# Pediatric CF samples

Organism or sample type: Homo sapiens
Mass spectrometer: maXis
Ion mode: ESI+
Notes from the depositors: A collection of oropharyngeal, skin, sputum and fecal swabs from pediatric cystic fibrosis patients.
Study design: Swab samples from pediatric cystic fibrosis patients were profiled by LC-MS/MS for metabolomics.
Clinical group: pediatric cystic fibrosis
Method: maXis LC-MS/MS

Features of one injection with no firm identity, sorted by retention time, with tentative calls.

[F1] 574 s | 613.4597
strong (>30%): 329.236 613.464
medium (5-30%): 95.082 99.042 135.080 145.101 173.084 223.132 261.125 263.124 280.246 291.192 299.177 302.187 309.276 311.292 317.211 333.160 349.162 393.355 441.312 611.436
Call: By mass alone: 145.101 C11H13+, 135.080 C9H11O+.

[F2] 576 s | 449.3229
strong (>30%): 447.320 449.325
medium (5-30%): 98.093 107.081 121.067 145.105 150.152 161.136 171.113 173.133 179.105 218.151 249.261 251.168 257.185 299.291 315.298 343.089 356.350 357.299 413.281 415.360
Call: Best ion formula, uncertain: C25H46NaO5+. Another ion of the same compound would help confirm this.

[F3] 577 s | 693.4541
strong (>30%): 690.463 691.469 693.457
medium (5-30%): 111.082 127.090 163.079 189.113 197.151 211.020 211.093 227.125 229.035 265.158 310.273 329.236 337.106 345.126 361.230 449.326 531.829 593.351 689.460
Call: The ion is C37H66NaO10+. This scan alone may not settle the call.

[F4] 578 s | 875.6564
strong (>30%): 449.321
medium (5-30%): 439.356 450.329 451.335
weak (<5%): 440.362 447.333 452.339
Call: Best ion formula, uncertain: C50H92NaO10+. Another ion of the same compound would help confirm this.
Peaks: m/z 439.356 C30H47O2+

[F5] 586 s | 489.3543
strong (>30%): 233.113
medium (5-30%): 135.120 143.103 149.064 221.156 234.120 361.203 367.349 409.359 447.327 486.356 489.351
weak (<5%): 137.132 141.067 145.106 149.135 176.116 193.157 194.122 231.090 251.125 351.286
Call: C28H50NaO5+; most likely C28H50O5 as [M+Na]+. No structure assigned. This scan alone may not settle the call.
Peaks: m/z 489.351 precursor | m/z 351.286 C20H40NaO3+ | m/z 251.125 C12H20NaO4+ | m/z 233.113 C12H18NaO3+

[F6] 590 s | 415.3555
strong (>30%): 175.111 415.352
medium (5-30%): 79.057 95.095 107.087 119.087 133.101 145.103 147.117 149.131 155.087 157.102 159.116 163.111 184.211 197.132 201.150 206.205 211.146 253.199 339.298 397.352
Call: By mass alone: 159.116 C12H15+, 147.117 C11H15+, 133.101 C10H13+. Candidate ion formulas, none certain: C28H47O2+ (37% of fragment height).

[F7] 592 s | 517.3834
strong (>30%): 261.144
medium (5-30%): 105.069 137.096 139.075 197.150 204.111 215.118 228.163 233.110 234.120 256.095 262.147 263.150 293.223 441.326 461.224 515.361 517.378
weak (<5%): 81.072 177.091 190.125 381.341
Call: The ion is C30H54NaO5+. This scan alone may not settle the call.

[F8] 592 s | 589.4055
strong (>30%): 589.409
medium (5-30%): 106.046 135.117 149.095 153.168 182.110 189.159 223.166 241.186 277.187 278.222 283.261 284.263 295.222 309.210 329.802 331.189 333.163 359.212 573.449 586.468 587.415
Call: Best ion formula, uncertain: C35H57O7+. This scan alone may not settle the call.

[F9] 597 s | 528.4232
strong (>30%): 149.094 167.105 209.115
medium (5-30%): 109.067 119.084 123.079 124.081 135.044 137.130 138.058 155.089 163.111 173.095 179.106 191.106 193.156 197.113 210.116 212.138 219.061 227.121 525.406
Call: Best ion formula, uncertain: C30H58NO6+. This scan alone may not settle the call.

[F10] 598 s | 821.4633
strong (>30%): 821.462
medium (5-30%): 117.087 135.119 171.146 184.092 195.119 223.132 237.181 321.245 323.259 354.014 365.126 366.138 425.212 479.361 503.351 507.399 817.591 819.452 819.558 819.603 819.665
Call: Best ion formula, uncertain: C42H70NaO14+. This scan alone may not settle the call.

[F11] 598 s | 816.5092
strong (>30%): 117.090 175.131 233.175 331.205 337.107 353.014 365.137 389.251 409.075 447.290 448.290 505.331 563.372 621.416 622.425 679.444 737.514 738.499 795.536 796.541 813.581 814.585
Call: Best ion formula, uncertain: C42H74NO14+. This scan alone may not settle the call.

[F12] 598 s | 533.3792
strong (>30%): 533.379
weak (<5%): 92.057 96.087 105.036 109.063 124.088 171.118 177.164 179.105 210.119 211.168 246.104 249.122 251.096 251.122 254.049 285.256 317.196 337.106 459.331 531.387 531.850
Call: Best ion formula, uncertain: C30H54NaO6+. Another ion of the same compound would help confirm this.

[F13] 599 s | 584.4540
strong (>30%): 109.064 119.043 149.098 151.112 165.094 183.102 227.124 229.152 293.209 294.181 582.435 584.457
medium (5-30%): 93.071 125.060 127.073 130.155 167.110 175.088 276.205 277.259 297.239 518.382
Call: By mass alone: 151.112 C10H15O+, 125.060 C7H9O2+.

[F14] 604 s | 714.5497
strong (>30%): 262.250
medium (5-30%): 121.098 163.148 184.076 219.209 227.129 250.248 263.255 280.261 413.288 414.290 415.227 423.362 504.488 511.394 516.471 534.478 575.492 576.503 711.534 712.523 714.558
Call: Best ion formula, uncertain: C40H76NO9+.

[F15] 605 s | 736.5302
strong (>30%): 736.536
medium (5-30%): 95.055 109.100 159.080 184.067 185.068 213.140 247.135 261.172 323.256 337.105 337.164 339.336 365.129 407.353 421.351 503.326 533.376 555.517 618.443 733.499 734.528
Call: The ion is C40H75NNaO9+. Another ion of the same compound would help confirm this.

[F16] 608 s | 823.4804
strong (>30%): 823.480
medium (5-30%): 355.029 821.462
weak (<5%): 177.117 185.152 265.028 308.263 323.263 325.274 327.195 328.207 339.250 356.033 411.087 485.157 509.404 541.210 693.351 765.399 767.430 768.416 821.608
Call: Best ion formula, uncertain: C42H72NaO14+. This scan alone may not settle the call.

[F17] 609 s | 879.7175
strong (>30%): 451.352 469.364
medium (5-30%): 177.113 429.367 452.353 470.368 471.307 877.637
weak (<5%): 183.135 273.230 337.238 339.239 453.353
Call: Best ion formula, uncertain: C58H96NaO4+.
Peaks: m/z 469.364 C29H50NaO3+ | m/z 451.352 C29H48NaO2+ | m/z 429.367 C27H50NaO2+ | m/z 337.238 C20H33O4+

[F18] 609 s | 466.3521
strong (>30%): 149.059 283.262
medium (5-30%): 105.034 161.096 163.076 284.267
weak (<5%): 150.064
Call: Likely 2-(2-hexadecanoyloxyethoxy)ethyl benzoate, CCCCCCCCCCCCCCCC(=O)OCCOCCOC(=O)c1ccccc1 or a close isomer (C27H44O5, [M+NH4]+).
Possible structures for C27H44O5 [M+NH4]+ (probability): 2-(2-hexadecanoyloxyethoxy)ethyl benzoate, CCCCCCCCCCCCCCCC(=O)OCCOCCOC(=O)c1ccccc1: 0.75 | not listed: 0.25
Peaks: m/z 283.262 C18H35O2+ | m/z 161.096 C11H13O+ | m/z 149.059 C9H9O2+ | m/z 105.034 C7H5O+

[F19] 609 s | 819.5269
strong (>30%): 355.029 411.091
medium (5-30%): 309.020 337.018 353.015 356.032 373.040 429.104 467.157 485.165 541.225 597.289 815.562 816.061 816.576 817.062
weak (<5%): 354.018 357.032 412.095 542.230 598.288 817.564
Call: Best ion formula, uncertain: C42H76NO14+. What was isolated is the M+1 isotope of that ion.

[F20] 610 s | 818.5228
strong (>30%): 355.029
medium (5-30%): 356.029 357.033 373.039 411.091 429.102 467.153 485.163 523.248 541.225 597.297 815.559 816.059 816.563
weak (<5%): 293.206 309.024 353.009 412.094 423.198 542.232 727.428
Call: Best ion formula, uncertain: C42H76NO14+. Another ion of the same compound would help confirm this.
Peaks: m/z 429.102 C18H21O12+ | m/z 411.091 C18H19O11+ | m/z 373.039 C14H13O12+ | m/z 355.029 C14H11O11+ | m/z 309.024 C13H9O9+

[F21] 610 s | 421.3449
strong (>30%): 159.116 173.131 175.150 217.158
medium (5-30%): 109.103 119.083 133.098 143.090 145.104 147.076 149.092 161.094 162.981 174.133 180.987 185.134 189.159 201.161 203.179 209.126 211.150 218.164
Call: Best ion formula, uncertain: C30H45O+.

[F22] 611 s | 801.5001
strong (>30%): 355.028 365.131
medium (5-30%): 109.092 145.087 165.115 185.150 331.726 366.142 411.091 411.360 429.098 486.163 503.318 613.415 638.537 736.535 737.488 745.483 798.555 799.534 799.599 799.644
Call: Best ion formula, uncertain: C42H73O14+. This scan alone may not settle the call.
Peaks: m/z 613.415 C30H61O12+ | m/z 503.318 C26H47O9+ | m/z 411.360 C29H47O+ | m/z 411.091 C18H19O11+ | m/z 365.131 C29H17+ | m/z 355.028 C14H11O11+
